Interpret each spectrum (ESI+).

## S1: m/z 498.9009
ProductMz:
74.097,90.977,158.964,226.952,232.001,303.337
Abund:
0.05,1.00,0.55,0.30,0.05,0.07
Likely salt cluster ion: C7H3O10F6Na6+. Confidence 0.96. It comes off at 12.3 min.

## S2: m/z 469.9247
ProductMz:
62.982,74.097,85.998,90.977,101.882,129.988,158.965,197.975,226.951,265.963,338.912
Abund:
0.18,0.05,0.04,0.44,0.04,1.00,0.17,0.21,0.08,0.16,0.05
Likely inorganic or metal-containing ion. Confidence 0.80. It comes off at 12.3 min.

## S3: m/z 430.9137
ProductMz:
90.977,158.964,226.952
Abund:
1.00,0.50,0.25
Likely salt cluster ion: C6H6O12Na7+. Confidence 0.84. It comes off at 12.3 min.

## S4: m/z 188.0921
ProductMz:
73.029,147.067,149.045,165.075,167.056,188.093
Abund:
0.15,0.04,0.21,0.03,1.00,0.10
Likely siloxane background ion. Confidence 0.95. It comes off at 12.4 min.

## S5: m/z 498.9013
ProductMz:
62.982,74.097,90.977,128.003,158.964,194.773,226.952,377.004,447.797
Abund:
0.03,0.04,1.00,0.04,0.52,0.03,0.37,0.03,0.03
Likely salt cluster ion: C7H3O10F6Na6+. Confidence 0.96. It comes off at 12.4 min.

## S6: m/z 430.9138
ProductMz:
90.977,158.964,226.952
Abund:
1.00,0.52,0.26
Likely salt cluster ion: C6H6O12Na7+. Confidence 0.84. It comes off at 12.4 min.

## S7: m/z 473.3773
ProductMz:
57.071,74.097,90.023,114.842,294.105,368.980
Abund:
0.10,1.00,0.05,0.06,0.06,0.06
Small ions: 74.097 C4H12N+, 57.071 C4H9+. Tentative formulas, best first: C26H53N2O3S+ 0.19. It comes off at 12.4 min.

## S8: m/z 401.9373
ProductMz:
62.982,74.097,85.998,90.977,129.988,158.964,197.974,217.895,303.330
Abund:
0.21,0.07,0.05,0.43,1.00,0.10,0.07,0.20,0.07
Likely inorganic or metal-containing ion. Confidence 0.80. It comes off at 12.4 min.

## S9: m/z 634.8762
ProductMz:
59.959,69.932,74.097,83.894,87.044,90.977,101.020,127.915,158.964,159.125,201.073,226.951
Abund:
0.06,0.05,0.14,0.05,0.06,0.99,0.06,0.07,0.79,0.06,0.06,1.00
Likely inorganic or metal-containing ion. Confidence 0.80. It comes off at 12.5 min.

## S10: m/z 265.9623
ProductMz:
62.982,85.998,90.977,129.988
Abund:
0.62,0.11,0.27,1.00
Likely inorganic or metal-containing ion. Confidence 0.80. It comes off at 12.5 min.

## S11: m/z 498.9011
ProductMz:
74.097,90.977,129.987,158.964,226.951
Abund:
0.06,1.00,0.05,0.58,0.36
Likely salt cluster ion: C7H3O10F6Na6+. Confidence 0.96. It comes off at 12.5 min.

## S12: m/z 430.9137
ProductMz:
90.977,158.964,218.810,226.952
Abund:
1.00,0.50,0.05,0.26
Likely salt cluster ion: C6H6O12Na7+. Confidence 0.84. It comes off at 12.5 min.

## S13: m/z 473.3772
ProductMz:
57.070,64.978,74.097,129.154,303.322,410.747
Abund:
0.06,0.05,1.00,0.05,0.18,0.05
Small ions: 74.097 C4H12N+, 57.070 C4H9+. Tentative formulas, best first: C26H53N2O3S+ 0.21. It comes off at 12.5 min.

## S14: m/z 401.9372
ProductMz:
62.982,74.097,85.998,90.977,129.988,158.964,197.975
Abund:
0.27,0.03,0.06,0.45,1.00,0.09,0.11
Likely inorganic or metal-containing ion. Confidence 0.80. It comes off at 12.5 min.

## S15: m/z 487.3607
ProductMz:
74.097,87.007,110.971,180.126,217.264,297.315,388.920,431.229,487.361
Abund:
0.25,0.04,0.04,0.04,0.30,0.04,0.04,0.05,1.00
Small ions: 87.007 C3H3O3+, 74.097 C4H12N+. It comes off at 12.5 min.

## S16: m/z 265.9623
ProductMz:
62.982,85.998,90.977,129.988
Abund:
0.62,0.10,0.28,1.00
Likely inorganic or metal-containing ion. Confidence 0.80. It comes off at 12.6 min.

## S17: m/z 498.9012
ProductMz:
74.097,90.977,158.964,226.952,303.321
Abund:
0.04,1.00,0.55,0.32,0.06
Likely salt cluster ion: C7H3O10F6Na6+. Confidence 0.96. It comes off at 12.6 min.

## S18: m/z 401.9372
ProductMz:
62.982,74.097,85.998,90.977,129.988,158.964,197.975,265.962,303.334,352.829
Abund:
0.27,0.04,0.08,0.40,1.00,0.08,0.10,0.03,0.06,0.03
Likely inorganic or metal-containing ion. Confidence 0.80. It comes off at 12.6 min.

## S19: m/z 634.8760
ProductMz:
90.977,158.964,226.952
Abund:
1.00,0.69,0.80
Likely inorganic or metal-containing ion. Confidence 0.80. It comes off at 12.7 min.

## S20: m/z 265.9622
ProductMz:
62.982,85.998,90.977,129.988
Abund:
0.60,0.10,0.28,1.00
Likely inorganic or metal-containing ion. Confidence 0.80. It comes off at 12.7 min.

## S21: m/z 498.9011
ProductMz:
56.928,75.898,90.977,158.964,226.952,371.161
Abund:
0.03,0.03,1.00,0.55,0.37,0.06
Likely salt cluster ion: C7H3O10F6Na6+. Confidence 0.96. It comes off at 12.7 min.

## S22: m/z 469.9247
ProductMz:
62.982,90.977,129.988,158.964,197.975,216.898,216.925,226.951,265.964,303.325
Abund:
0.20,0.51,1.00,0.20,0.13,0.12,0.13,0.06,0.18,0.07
Likely inorganic or metal-containing ion. Confidence 0.80. It comes off at 12.7 min.

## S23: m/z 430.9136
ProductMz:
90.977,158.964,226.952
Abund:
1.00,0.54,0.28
Likely salt cluster ion: C6H6O12Na7+. Confidence 0.84. It comes off at 12.7 min.

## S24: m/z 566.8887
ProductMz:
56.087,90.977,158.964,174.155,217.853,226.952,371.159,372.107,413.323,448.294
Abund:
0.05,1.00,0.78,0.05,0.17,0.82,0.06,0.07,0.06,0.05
Likely inorganic or metal-containing ion. Confidence 0.80. It comes off at 12.7 min.

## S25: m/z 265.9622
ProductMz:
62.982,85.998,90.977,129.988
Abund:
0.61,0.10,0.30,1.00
Likely inorganic or metal-containing ion. Confidence 0.80. It comes off at 12.7 min.

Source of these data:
Source given for the study: environmental samples
MS platform: Q Exactive HF
Study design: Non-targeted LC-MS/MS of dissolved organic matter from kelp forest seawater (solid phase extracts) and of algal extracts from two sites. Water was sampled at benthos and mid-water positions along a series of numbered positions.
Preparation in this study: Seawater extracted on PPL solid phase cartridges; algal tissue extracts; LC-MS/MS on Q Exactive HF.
Extract: PPL solid phase extraction
Material: seawater dissolved organic matter
Water position: Mid_water
Setting: kelp forest site 2
Study: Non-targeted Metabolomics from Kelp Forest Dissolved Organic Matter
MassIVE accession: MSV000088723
